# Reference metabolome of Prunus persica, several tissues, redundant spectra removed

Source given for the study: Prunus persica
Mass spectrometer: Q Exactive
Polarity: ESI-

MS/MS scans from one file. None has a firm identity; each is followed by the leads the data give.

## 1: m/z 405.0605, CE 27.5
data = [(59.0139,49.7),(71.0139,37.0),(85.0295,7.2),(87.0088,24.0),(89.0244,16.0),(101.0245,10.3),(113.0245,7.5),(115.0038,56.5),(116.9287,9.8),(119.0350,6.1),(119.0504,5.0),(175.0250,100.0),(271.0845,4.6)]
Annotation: Small ions: 115.0038 C4H3O4-, 113.0245 C5H5O3-, 101.0245 C4H5O3-, 89.0244 C3H5O3-, 87.0088 C3H3O3-, 85.0295 C4H5O2-, 71.0139 C3H3O2-, 59.0139 C2H3O2-. Commonly read as 89.0244 (lactate), though other structures fit. Ranked ion formulas (unconfirmed): C22H13O8- (score 0.48, explains 90%); C14H17N2O10S- (score 0.27, explains 93%).

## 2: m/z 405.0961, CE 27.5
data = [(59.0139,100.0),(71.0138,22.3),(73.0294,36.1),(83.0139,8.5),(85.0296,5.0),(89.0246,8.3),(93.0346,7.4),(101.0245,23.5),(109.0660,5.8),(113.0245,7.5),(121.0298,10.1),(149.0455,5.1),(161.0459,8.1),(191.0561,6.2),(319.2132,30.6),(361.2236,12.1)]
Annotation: Small ions: 161.0459 C6H9O5-, 113.0245 C5H5O3-, 109.0660 C7H9O-, 101.0245 C4H5O3-, 93.0346 C6H5O-, 89.0246 C3H5O3-, 83.0139 C4H3O2-, 73.0294 C3H5O2-, 71.0138 C3H3O2-, 59.0139 C2H3O2-.

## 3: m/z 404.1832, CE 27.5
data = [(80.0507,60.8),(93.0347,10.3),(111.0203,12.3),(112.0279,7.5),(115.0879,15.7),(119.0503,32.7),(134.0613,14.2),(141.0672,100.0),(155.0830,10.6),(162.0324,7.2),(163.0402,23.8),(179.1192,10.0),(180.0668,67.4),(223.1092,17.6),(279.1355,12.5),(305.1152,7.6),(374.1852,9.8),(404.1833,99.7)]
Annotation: Small ions: 155.0830 C7H11N2O2-, 141.0672 C6H9N2O2-, 115.0879 C5H11N2O-, 111.0203 C4H3N2O2-, 93.0347 C6H5O-, 80.0507 C5H6N-. Ranked ion formulas (unconfirmed): C20H26N3O6- (score 0.25, explains 100%).

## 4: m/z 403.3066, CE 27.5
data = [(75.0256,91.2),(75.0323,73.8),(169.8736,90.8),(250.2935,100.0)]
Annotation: Ion formula probably C22H43O6-. Much of the strong signal is not assigned to this ion.

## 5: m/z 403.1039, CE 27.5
data = [(59.0139,9.0,"C2H3O2-"),(61.9883,8.4),(121.0296,100.0,"C7H5O2-"),(306.0759,6.7)]
Annotation: Ion formula probably C20H19O9-.

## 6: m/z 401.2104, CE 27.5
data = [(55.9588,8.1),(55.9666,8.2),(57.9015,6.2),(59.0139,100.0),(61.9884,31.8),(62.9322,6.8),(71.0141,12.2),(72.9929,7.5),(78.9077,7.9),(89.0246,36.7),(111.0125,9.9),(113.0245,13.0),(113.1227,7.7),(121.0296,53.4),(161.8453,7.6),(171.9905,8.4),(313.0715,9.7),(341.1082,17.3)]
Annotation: Small ions: 113.0245 C5H5O3-, 89.0246 C3H5O3-, 72.9929 C2HO3-, 71.0141 C3H3O2-, 59.0139 C2H3O2-. Commonly read as 89.0246 (lactate), though other structures fit.

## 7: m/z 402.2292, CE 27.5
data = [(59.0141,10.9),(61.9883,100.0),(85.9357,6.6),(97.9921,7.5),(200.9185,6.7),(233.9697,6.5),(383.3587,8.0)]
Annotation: Small ions: 59.0141 C2H3O2-. Ranked ion formulas (unconfirmed): C23H32NO5- (score 0.25, explains 50%).

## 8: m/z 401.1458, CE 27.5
data = [(59.0139,100.0,"C2H3O2-"),(108.0220,9.2),(109.0298,7.7,"C6H5O2-"),(146.0377,30.1,"C9H6O2-•"),(151.0223,15.3),(152.0121,4.6),(161.0612,11.3,"C10H9O2-"),(164.0481,22.5,"C9H8O3-•"),(179.0715,48.6,"C10H11O3-"),(191.0563,4.8,"C7H11O6-"),(195.0127,5.3),(239.0021,8.9)]
Annotation: Tentatively coniferin, COc1cc(C=CCO)ccc1OC1OC(CO)C(O)C(O)C1O or a related isomer (C16H22O8, [M+CH3COO]-).
Candidates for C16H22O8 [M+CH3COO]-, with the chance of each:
  coniferin, COc1cc(C=CCO)ccc1OC1OC(CO)C(O)C(O)C1O: 63%
  COc1ccc(C=CCO)cc1OC1OC(CO)C(O)C(O)C1O: 3%
  something else: 34%

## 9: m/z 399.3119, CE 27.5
data = [(59.0139,100.0,"C2H3O2-")]
Annotation: Ion formula probably C23H43O5-.

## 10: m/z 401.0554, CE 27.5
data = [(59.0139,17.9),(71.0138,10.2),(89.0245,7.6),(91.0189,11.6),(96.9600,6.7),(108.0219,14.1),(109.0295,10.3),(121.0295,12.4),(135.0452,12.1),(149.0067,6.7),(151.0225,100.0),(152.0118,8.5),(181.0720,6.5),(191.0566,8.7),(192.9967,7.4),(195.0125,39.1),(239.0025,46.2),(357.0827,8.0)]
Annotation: Mass differences fit C6H10O5 to 239.0025. Ranked ion formulas (unconfirmed): C16H17O10S- (score 0.63, explains 100%). If right, neutral C16H18O10S, [M-H]-. Under C16H17O10S-: fragments: 357.0827 C15H17O10-, 239.0025 C10H7O5S-, 195.0125 C9H7O3S-, 192.9967 C9H5O3S-, 191.0566 C7H11O6-, 151.0225 C8H7OS-, 149.0067 C8H5OS-, 135.0452 C8H7O2-, 121.0295 C7H5O2-, 109.0295 C6H5O2-, 96.9600 HO4S-, 89.0245 C3H5O3-, 71.0138 C3H3O2-, 59.0139 C2H3O2-.

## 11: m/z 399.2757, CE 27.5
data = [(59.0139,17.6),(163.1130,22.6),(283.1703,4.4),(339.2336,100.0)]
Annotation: Small ions: 163.1130 C11H15O-, 59.0139 C2H3O2-.

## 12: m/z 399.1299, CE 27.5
data = [(59.0139,100.0,"C2H3O2-"),(61.9884,14.9),(121.0296,25.6,"C7H5O2-"),(135.0453,25.7,"C8H7O2-"),(191.0564,4.3,"C7H11O6-"),(399.1289,11.3,"C18H23O10- (precursor)")]
Annotation: Ion formula probably C18H23O10-.

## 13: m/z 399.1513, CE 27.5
data = [(57.0346,4.9,"C3H5O-"),(59.0139,20.7,"C2H3O2-"),(71.0138,100.0,"C3H3O2-"),(72.9931,45.6,"C2HO3-"),(85.0297,4.9,"C4H5O2-"),(87.0088,51.1,"C3H3O3-"),(96.9605,4.7),(101.0245,4.4,"C4H5O3-"),(101.0609,5.2,"C5H9O2-"),(115.0037,26.9,"C4H3O4-"),(129.0197,7.8,"C5H5O4-"),(147.0301,68.9,"C5H7O5-"),(147.0663,14.3,"C6H11O4-"),(207.0873,5.5,"C8H15O6-"),(339.1306,6.3,"C13H23O10- (C2H4O2 lost)")]
Annotation: Ion formula probably C15H27O12-.

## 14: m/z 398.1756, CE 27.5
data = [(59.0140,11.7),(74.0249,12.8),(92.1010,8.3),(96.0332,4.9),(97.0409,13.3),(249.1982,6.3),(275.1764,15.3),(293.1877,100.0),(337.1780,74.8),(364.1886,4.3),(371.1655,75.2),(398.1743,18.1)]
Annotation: Mass differences fit HCN to 371.1655. Small ions: 97.0409 C4H5N2O-, 74.0249 C2H4NO2-, 59.0140 C2H3O2-. Ranked ion formulas (unconfirmed): C18H28N3O5S- (score 0.50, explains 85%).

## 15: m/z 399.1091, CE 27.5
data = [(93.0346,35.4,"C6H5O-"),(121.0296,100.0,"C7H5O2-"),(137.0245,35.1,"C7H5O3-"),(155.0351,4.0,"C7H7O4-")]
Annotation: Likely formula C21H20O8 ([M-H]-, ion C21H19O8-).
Candidates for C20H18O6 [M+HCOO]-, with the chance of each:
  O=C(OCC1OC=CC(OC(=O)c2ccccc2)C1O)c1ccccc1: 14%
  something else: 86%

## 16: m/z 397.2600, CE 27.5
data = [(59.0140,100.0,"C2H3O2-"),(96.9602,5.2)]
Annotation: Likely formula C22H38O6 ([M-H]-, ion C22H37O6-).

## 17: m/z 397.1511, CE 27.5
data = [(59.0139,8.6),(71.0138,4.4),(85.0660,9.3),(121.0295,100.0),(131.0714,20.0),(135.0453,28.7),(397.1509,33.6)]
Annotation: Ranked ion formulas (unconfirmed): C19H25O9- (score 0.61, explains 100%); C20H29O4S2- (score 0.15, explains 100%). If right, neutral C19H26O9, [M-H]-. Under C19H25O9-: fragment formulas: 135.0453 C8H7O2-, 131.0714 C6H11O3-, 121.0295 C7H5O2-, 85.0660 C5H9O-, 71.0138 C3H3O2-, 59.0139 C2H3O2-.

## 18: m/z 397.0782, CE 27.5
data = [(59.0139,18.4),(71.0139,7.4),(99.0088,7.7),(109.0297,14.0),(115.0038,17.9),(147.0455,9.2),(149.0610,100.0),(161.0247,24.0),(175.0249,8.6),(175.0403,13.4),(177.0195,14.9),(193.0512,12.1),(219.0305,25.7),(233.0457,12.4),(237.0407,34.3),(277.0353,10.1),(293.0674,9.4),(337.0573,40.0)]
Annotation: Mass differences fit C2H4O2 to 337.0573. Ranked ion formulas (unconfirmed): C17H17O11- (score 0.80, explains 100%). If right, neutral C17H18O11, [M-H]-. Under C17H17O11-: peaks explained: 337.0573 C15H13O9-, 293.0674 C14H13O7-, 277.0353 C13H9O7-, 237.0407 C11H9O6-, 233.0457 C12H9O5-, 219.0305 C11H7O5-, 193.0512 C10H9O4-, 177.0195 C9H5O4-, 175.0403 C10H7O3-, 175.0249 C6H7O6-, 161.0247 C9H5O3-, 149.0610 C9H9O2-, 147.0455 C9H7O2-, 115.0038 C4H3O4-, 109.0297 C6H5O2-, 99.0088 C4H3O3-, 71.0139 C3H3O2-, 59.0139 C2H3O2-.

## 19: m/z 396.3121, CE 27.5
data = [(59.0139,100.0,"C2H3O2-")]
Annotation: Ion formula probably C23H42NO4-.
Candidates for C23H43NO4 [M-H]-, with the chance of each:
  Serinolamide D, CCCCCCCCCCCCCC=C(C)C(=O)NC(COC)COC(C)=O: 14%
  something else: 86%

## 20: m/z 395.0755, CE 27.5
data = [(59.0139,32.7,"C2H3O2-"),(71.0138,13.5,"C3H3O2-"),(85.0296,8.4,"C4H5O2-"),(89.0245,7.2,"C3H5O3-"),(96.9601,14.4),(101.0243,9.1,"C4H5O3-"),(106.0424,5.3),(113.0245,6.3,"C5H5O3-"),(116.9281,8.6),(123.0089,33.0),(138.0323,63.9,"C7H6O3-•"),(153.0559,24.3,"C8H9O3-"),(161.0460,5.1,"C6H9O5-"),(166.9986,20.0),(173.0219,10.6,"C4H10ClO5-"),(182.0223,67.8,"C8H6O5-•"),(197.0457,100.0,"C9H9O5-"),(359.0989,21.8,"C15H19O10- (HCl lost)")]
Annotation: [M+Cl]- of C15H20O10; probably Glucosyringic acid, COc1cc(C(=O)O)cc(OC)c1OC1OC(CO)C(O)C(O)C1O or a near isomer.
Candidates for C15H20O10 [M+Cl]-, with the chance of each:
  Glucosyringic acid, COc1cc(C(=O)O)cc(OC)c1OC1OC(CO)C(O)C(O)C1O: 21%
  something else: 79%

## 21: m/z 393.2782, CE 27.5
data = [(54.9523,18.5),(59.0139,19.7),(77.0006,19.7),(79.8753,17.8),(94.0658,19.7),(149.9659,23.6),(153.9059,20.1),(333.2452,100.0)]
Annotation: Small ions: 94.0658 C6H8N-, 59.0139 C2H3O2-.

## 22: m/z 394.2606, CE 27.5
data = [(55.0162,20.0),(55.9963,20.1),(56.9410,19.9),(59.0139,100.0,"C2H3O2-"),(61.9885,98.4),(62.9237,20.1),(142.8117,24.2)]
Annotation: Ion formula probably C22H36NO5-.

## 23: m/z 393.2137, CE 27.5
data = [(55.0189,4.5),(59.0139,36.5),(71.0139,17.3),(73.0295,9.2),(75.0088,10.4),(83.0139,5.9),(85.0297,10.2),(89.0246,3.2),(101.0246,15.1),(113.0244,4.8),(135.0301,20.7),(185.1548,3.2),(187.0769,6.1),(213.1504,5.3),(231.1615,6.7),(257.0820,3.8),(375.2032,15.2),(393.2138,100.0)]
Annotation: Mass differences fit H2O to 375.2032, C6H10O5 to 231.1615, C6H12O6 to 213.1504. Small ions: 113.0244 C5H5O3-, 101.0246 C4H5O3-, 89.0246 C3H5O3-, 85.0297 C4H5O2-, 83.0139 C4H3O2-, 75.0088 C2H3O3-, 73.0295 C3H5O2-, 71.0139 C3H3O2-, 59.0139 C2H3O2-, 55.0189 C3H3O-. Ranked ion formulas (unconfirmed): C19H29N4O5- (score 0.41, explains 97%).

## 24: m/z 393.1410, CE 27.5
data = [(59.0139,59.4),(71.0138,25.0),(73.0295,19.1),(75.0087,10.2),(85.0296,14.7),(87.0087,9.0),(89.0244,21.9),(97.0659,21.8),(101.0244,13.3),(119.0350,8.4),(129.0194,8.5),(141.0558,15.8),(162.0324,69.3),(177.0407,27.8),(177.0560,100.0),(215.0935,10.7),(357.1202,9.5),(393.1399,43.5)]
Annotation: Ranked ion formulas (unconfirmed): C16H25O11- (score 0.62, explains 100%); C17H21N4O7- (score 0.12, explains 100%). If right, neutral C16H26O11, [M-H]-. Under C16H25O11-: fragments: 357.1202 C16H21O9-, 215.0935 C10H15O5-, 177.0560 C10H9O3-, 177.0407 C6H9O6-, 141.0558 C7H9O3-, 129.0194 C5H5O4-, 119.0350 C4H7O4-, 101.0244 C4H5O3-, 97.0659 C6H9O-, 89.0244 C3H5O3-, 87.0087 C3H3O3-, 85.0296 C4H5O2-, 75.0087 C2H3O3-, 73.0295 C3H5O2-, 71.0138 C3H3O2-, 59.0139 C2H3O2-.

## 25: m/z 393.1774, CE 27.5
data = [(59.0139,100.0,"C2H3O2-"),(61.9884,4.8),(71.0138,12.8,"C3H3O2-"),(85.0296,4.3,"C4H5O2-"),(89.0245,15.3,"C3H5O3-"),(96.9598,4.9),(101.0244,7.5,"C4H5O3-"),(113.0246,5.9,"C5H5O3-"),(119.0352,6.8,"C4H7O4-"),(179.0566,5.5,"C6H11O6-"),(333.1558,9.2,"C15H25O8- (C2H4O2 lost)")]
Annotation: Ion formula probably C17H29O10-.
